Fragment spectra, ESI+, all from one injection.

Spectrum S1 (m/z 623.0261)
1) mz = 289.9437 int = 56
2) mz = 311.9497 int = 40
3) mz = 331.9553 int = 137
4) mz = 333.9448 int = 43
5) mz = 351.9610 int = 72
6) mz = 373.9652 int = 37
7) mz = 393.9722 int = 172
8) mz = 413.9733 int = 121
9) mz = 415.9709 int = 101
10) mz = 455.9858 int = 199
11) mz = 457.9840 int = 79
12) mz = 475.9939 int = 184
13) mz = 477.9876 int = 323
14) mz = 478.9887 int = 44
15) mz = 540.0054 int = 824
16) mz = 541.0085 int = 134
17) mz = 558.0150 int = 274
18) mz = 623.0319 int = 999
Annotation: Reads as inorganic or metal-containing ion. Retention 81 s.

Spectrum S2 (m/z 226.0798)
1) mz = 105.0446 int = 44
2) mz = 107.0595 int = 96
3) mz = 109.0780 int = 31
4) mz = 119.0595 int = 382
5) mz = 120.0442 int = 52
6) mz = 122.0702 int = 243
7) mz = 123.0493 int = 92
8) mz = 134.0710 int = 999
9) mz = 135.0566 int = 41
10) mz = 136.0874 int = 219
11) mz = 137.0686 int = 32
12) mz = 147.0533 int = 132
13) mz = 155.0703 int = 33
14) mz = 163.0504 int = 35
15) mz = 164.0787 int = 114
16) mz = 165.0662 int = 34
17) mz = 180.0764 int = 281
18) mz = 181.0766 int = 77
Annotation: Ranked ion formulas (unconfirmed): C9H12N3O4+ 0.25. Retention 86 s.

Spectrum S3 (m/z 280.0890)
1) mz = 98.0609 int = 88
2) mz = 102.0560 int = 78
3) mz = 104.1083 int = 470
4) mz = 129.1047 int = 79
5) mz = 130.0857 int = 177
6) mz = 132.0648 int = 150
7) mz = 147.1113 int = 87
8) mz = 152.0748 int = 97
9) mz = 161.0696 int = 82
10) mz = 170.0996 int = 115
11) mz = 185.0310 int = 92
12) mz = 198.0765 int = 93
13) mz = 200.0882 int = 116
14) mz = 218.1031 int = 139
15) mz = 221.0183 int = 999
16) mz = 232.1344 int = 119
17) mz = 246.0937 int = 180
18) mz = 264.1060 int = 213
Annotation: Fragments with one fitting formula: 132.0648 C5H10NO3+, 104.1083 C5H14NO+, 102.0560 C4H8NO2+. Often a marker: 104.1083 (choline); isomers are possible. Retention 89 s.

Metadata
Species named by the depositors: Colostethus panamansis
Instrument: maXis
Run details: medium: R2A broth; setting: ventral skin; extract: ethyl acetate
Title: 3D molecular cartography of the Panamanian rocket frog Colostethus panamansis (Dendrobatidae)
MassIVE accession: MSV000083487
